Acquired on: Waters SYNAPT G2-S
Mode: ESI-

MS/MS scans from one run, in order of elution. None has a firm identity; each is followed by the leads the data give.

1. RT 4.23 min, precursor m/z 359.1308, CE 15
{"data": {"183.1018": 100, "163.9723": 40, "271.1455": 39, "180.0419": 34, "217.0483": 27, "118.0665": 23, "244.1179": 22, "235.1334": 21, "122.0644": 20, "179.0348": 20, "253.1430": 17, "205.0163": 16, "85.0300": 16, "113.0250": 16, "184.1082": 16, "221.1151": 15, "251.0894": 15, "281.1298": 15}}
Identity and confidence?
No confident match or formula.

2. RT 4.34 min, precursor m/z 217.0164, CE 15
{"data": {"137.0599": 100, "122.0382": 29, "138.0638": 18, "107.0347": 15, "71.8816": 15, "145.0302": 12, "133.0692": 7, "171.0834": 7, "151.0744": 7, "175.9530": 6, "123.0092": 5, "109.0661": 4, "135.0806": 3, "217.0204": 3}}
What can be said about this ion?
Likely formula C8H10O5S ([M-H]-, ion C8H9O5S-). Class: Organic sulfuric acids and derivatives. This scan alone may not settle the call.
Structure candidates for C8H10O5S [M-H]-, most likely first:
(5-ethyl-2-hydroxyphenyl)oxidanesulfonic acid, CCc1ccc(O)c(OS(=O)(=O)O)c1: 14%
2-methoxy-4-methylphenol sulfate, COc1cc(C)ccc1OS(=O)(=O)O: 7%
not listed: 79%

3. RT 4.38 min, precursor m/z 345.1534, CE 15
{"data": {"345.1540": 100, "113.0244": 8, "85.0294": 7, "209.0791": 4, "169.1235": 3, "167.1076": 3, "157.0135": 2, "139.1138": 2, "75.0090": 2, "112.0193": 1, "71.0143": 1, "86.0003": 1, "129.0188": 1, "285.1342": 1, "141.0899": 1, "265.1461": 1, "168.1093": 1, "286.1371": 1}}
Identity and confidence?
Tentative composition C16H25O8-. This scan alone may not settle the call.

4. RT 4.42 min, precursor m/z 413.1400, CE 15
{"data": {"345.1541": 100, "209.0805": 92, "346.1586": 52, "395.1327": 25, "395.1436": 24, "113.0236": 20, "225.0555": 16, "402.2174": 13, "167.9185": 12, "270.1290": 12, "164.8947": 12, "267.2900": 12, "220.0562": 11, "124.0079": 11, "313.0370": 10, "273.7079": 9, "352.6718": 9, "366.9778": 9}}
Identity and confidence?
Candidate ion formulas, none certain: C23H25O5S- 0.14.

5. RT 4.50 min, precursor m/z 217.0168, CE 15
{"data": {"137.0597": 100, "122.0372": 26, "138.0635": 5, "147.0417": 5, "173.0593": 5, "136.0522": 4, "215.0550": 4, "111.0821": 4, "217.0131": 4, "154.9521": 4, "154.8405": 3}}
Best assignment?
Likely formula C8H10O5S ([M-H]-, ion C8H9O5S-). Class: Organic sulfuric acids and derivatives. This scan alone may not settle the call.
Structure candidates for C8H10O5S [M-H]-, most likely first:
2-methoxy-4-methylphenol sulfate, COc1cc(C)ccc1OS(=O)(=O)O: 31%
not listed: 69%

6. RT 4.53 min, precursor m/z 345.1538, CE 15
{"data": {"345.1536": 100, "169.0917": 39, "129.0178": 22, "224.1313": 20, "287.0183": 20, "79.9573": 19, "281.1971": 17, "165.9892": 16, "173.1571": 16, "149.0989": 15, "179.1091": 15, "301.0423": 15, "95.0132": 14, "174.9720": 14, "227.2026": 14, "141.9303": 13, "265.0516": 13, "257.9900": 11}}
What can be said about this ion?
Ion formula C16H25O8-; adduct and structure open. This scan alone may not settle the call. Some main peaks are unassigned, so the spectrum may be mixed.

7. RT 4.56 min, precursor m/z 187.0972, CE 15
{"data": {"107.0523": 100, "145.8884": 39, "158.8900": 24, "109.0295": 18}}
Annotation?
Likely formula C9H16O4 ([M-H]-, ion C9H15O4-). Some main peaks are unassigned, so the spectrum may be mixed.

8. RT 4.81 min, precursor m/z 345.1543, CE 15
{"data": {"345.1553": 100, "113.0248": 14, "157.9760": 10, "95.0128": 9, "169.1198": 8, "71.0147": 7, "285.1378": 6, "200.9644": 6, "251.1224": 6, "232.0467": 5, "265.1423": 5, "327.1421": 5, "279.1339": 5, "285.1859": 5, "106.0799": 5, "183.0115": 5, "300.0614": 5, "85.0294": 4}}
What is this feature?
Peaks explained: 113.0248 C5H5O3-, 95.0128 C5H3O2-, 71.0147 C3H3O2-. Tentative composition C16H25O8-.

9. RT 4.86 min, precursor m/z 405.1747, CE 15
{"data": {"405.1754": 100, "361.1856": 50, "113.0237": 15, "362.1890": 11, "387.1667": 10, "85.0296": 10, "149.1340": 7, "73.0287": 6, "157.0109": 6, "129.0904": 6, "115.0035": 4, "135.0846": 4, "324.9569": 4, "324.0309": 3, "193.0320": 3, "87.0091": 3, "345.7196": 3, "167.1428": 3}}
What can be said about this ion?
Tentative composition C18H29O10-. This scan alone may not settle the call.

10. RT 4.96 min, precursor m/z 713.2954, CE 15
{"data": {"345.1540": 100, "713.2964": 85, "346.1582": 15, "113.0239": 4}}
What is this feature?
Candidate ion formulas, none certain: C29H49N2O18- 0.40.

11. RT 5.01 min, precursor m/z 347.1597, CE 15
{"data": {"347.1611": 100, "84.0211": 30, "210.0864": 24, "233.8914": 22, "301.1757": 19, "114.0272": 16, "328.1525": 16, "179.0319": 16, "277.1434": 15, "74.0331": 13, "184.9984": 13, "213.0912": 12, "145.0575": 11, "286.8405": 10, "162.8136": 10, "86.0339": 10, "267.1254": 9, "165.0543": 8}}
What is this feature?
Unassigned.

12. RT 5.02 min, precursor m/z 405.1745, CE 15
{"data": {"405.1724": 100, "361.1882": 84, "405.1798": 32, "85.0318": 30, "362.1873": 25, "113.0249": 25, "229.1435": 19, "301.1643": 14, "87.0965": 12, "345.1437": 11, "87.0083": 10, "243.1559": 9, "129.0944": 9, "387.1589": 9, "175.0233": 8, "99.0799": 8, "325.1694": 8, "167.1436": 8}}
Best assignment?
Tentative composition C18H29O10-. This scan alone may not settle the call.

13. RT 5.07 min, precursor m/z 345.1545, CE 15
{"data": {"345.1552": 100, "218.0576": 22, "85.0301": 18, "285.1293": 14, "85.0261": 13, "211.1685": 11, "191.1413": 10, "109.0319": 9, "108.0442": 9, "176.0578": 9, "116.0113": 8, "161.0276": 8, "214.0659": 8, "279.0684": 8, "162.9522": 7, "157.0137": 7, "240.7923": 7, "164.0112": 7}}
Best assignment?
Peaks explained: 211.1685 C13H23O2-, 157.0137 C6H5O5-, 85.0301 C4H5O2-. Tentative composition C16H25O8-.

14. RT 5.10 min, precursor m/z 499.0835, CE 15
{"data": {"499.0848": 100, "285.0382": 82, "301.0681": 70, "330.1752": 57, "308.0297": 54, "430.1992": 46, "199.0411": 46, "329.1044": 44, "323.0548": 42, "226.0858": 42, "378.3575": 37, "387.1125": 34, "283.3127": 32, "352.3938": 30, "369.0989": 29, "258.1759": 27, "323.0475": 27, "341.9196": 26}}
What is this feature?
Tentative composition C22H20NaO12-. This ion alone may not settle the call.

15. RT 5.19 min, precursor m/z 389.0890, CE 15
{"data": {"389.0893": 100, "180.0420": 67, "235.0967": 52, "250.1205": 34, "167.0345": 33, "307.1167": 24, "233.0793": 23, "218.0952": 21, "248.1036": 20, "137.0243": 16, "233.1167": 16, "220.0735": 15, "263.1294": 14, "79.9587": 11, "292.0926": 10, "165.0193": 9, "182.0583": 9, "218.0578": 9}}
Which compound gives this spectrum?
Tentative composition C16H21O9S-. This scan alone may not settle the call.
